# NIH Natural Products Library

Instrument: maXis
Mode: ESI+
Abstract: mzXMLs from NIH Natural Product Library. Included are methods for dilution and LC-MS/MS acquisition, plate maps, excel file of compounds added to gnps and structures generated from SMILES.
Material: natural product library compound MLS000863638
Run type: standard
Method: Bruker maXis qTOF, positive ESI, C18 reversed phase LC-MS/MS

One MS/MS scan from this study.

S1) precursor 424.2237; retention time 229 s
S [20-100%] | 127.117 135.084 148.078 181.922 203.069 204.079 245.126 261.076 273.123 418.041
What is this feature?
Likely COc1ccccc1CCNC(=O)CCC(=O)N1CC2CC(C1)c1cccc(=O)n1C2 or a close isomer (C24H29N3O4, [M+H]+).
